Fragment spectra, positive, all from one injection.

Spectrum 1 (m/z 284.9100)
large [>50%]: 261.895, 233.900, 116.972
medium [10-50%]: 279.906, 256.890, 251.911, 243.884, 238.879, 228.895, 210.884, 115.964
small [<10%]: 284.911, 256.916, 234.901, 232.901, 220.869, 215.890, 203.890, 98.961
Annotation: Likely inorganic or metal-containing ion. Estimated probability 0.80. Observed at 8.7 min.

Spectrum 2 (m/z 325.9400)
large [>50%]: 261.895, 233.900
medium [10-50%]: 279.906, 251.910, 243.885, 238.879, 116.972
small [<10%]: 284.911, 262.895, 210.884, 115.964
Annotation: Likely inorganic or metal-containing ion. Estimated probability 0.80. Observed at 8.7 min.

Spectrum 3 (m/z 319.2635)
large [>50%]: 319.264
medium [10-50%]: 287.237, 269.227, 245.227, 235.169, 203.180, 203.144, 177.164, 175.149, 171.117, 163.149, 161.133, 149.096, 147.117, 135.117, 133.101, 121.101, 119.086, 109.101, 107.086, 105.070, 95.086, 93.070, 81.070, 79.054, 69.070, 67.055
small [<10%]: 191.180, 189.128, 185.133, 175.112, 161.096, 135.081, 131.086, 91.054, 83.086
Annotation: A weak lead: FA 20:3;O methyl ester, C21H36O3, [M+H-H2O]+. Estimated probability 0.74. Observed at 8.7 min.
Annotated peaks: 67.055 = C5H7+; 69.070 = C5H9+; 79.054 = C6H7+; 81.070 = C6H9+; 83.086 = C6H11+; 91.054 = C7H7+; 93.070 = C7H9+; 95.086 = C7H11+; 105.070 = C8H9+; 107.086 = C8H11+; 109.101 = C8H13+; 119.086 = C9H11+; 121.101 = C9H13+; 131.086 = C10H11+; 133.101 = C10H13+; 135.081 = C9H11O+; 135.117 = C10H15+; 147.117 = C11H15+; 149.096 = C10H13O+; 161.096 = C11H13O+; 161.133 = C12H17+; 163.149 = C12H19+; 171.117 = C13H15+; 175.112 = C12H15O+; 175.149 = C13H19+; 177.164 = C13H21+; 189.128 = C13H17O+; 191.180 = C14H23+; 203.144 = C14H19O+; 203.180 = C15H23+; 235.169 = C15H23O2+ (C6H12 lost); 245.227 = C18H29+ (C3H6O2 lost); 269.227 = C20H29+ (CH6O2 lost); 287.237 = C20H31O+ (CH4O lost); 319.264 = precursor

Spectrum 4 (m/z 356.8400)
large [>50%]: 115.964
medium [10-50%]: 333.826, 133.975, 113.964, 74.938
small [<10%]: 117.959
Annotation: Likely inorganic or metal-containing ion. Estimated probability 0.80. Observed at 8.8 min.

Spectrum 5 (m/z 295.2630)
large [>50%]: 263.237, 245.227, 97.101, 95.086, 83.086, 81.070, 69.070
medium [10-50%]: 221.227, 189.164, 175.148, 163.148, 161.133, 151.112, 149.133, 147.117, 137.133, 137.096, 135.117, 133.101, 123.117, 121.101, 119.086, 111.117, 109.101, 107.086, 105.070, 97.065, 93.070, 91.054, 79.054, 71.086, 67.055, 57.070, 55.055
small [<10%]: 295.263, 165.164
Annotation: A weak lead: FA 18:1;O methyl ester, C19H36O3, [M+H-H2O]+. Estimated probability 0.66. Observed at 8.9 min.
Annotated peaks: 55.055 = C4H7+; 57.070 = C4H9+; 67.055 = C5H7+; 69.070 = C5H9+; 71.086 = C5H11+; 79.054 = C6H7+; 81.070 = C6H9+; 83.086 = C6H11+; 91.054 = C7H7+; 93.070 = C7H9+; 95.086 = C7H11+; 97.065 = C6H9O+; 97.101 = C7H13+; 105.070 = C8H9+; 107.086 = C8H11+; 109.101 = C8H13+; 111.117 = C8H15+; 119.086 = C9H11+; 121.101 = C9H13+; 123.117 = C9H15+; 133.101 = C10H13+; 135.117 = C10H15+; 137.096 = C9H13O+; 137.133 = C10H17+; 147.117 = C11H15+; 149.133 = C11H17+; 151.112 = C10H15O+; 161.133 = C12H17+; 163.148 = C12H19+; 165.164 = C12H21+; 221.227 = C16H29+ (C3H6O2 lost); 245.227 = C18H29+ (CH6O2 lost); 263.237 = C18H31O+ (CH4O lost); 295.263 = precursor

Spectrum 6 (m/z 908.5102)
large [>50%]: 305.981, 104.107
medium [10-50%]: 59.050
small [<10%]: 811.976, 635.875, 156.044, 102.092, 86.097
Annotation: Fragments with one fitting formula: 104.107 C5H14NO+, 102.092 C5H12NO+, 86.097 C5H12N+, 59.050 C3H7O+. No formula scored well. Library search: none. Observed at 8.9 min.

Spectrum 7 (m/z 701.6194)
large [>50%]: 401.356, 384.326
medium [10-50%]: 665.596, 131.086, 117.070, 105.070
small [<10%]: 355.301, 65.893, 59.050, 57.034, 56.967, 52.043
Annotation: Tentatively CCCCCCC(O)CCCCCCCCCCC(=O)NCc1cccc(CNC(=O)CCCCCCCCCCC(O)CCCCCC)c1 or a related isomer (C44H80N2O4, [M+H]+). Class: Fatty Acyls. Estimated probability 0.52. Observed at 8.9 min.
Annotated peaks: 57.034 = C3H5O+; 59.050 = C3H7O+; 105.070 = C8H9+; 117.070 = C9H9+; 131.086 = C10H11+; 355.301 = C25H39O+; 384.326 = C26H42NO+
Structure candidates for C44H80N2O4 [M+H]+, most likely first: CCCCCCC(O)CCCCCCCCCCC(=O)NCc1cccc(CNC(=O)CCCCCCCCCCC(O)CCCCCC)c1 0.52; something else 0.48

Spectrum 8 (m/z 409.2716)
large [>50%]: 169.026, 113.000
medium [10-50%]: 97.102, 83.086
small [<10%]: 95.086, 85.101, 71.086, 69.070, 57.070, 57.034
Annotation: C20H42O6P+; most likely C20H41O6P as [M+H]+. No structure assigned. Estimated probability 0.90. Observed at 8.9 min.
Annotated peaks: 57.034 = C3H5O+; 57.070 = C4H9+; 69.070 = C5H9+; 71.086 = C5H11+; 83.086 = C6H11+; 85.101 = C6H13+; 95.086 = C7H11+; 97.102 = C7H13+; 113.000 = CH6O4P+; 169.026 = C4H10O5P+
Structure candidates for C20H41O6P [M+H]+, most likely first: CCCCCCCCCCCCCCCC1OCC(COP(=O)(O)OC)O1 (in silico) 0.19; something else 0.81

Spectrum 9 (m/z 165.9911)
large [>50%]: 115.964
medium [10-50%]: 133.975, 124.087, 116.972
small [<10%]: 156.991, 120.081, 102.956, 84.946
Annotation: Likely inorganic or metal-containing ion. Estimated probability 0.80. Observed at 9.0 min.

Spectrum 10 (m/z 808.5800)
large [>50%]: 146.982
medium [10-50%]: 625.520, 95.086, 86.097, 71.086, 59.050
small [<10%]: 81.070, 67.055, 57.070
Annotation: C44H84NNaO8P+; most likely C44H84NO8P as [M+Na]+. No structure assigned. Estimated probability 0.82. Observed at 9.0 min.
Annotated peaks: 57.070 = C4H9+; 59.050 = C3H7O+; 67.055 = C5H7+; 71.086 = C5H11+; 81.070 = C6H9+; 86.097 = C5H12N+; 95.086 = C7H11+; 146.982 = C2H5NaO4P+

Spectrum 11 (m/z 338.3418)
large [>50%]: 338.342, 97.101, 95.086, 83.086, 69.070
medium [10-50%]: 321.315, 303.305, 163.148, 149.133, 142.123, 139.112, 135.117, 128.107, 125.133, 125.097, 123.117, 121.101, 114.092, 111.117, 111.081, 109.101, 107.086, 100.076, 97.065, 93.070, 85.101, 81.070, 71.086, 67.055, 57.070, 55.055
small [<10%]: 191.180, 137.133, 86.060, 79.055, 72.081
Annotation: C22H44NO+; most likely C22H43NO as [M+H]+. No structure assigned. Class: Fatty Acyls. Estimated probability 0.95. Observed at 9.0 min.
Annotated peaks: 55.055 = C4H7+; 57.070 = C4H9+; 67.055 = C5H7+; 69.070 = C5H9+; 71.086 = C5H11+; 72.081 = C4H10N+; 79.055 = C6H7+; 81.070 = C6H9+; 83.086 = C6H11+; 85.101 = C6H13+; 86.060 = C4H8NO+; 93.070 = C7H9+; 95.086 = C7H11+; 97.065 = C6H9O+; 97.101 = C7H13+; 100.076 = C5H10NO+; 107.086 = C8H11+; 109.101 = C8H13+; 111.081 = C7H11O+; 111.117 = C8H15+; 114.092 = C6H12NO+; 121.101 = C9H13+; 123.117 = C9H15+; 125.097 = C8H13O+; 125.133 = C9H17+; 128.107 = C7H14NO+; 135.117 = C10H15+; 137.133 = C10H17+; 139.112 = C9H15O+; 142.123 = C8H16NO+; 149.133 = C11H17+; 163.148 = C12H19+; 303.305 = C22H39+ (H2O + NH3 lost); 321.315 = C22H41O+ (NH3 lost); 338.342 = precursor

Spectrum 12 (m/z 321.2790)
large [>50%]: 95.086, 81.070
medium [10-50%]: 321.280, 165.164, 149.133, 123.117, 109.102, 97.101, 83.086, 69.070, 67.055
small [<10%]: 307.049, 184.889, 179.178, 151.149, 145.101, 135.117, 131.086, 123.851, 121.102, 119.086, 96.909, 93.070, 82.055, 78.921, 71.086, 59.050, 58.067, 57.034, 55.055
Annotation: A weak lead: FA 20:2;O methyl ester, C21H38O3, [M+H-H2O]+. Estimated probability 0.83. Observed at 9.0 min.
Annotated peaks: 55.055 = C4H7+; 57.034 = C3H5O+; 59.050 = C3H7O+; 67.055 = C5H7+; 69.070 = C5H9+; 71.086 = C5H11+; 81.070 = C6H9+; 83.086 = C6H11+; 93.070 = C7H9+; 95.086 = C7H11+; 97.101 = C7H13+; 109.102 = C8H13+; 119.086 = C9H11+; 121.102 = C9H13+; 123.117 = C9H15+; 131.086 = C10H11+; 135.117 = C10H15+; 145.101 = C11H13+; 149.133 = C11H17+; 151.149 = C11H19+; 165.164 = C12H21+; 321.280 = precursor

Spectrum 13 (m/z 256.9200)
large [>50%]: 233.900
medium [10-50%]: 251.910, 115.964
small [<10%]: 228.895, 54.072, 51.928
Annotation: Likely inorganic or metal-containing ion. Estimated probability 0.80. Observed at 9.0 min.

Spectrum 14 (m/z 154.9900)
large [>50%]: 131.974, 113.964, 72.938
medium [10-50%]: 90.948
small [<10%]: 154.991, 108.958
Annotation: Likely inorganic or metal-containing ion. Estimated probability 0.80. Observed at 9.1 min.

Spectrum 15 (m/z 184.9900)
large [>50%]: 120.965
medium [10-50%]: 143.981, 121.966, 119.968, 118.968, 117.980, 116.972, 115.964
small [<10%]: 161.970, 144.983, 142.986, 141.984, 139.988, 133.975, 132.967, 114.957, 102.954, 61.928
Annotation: Likely inorganic or metal-containing ion. Estimated probability 0.80. Observed at 9.2 min.

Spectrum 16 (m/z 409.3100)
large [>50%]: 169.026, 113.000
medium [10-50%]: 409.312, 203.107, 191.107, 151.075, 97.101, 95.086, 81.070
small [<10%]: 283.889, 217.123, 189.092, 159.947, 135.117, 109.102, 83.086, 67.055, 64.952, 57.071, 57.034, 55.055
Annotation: Ion formula probably C28H41O2+. Observed at 9.2 min.

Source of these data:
Organism: Mus musculus
Acquired on: Q Exactive
Study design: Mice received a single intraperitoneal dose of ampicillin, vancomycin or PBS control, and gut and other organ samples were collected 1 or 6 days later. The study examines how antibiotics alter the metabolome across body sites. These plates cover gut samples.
Run details: extract: methanol-water (1:1); material: ileum; method: reverse phase C18, positive ESI, Q Exactive
Project: ABX 3D Mouse Plates 1-16
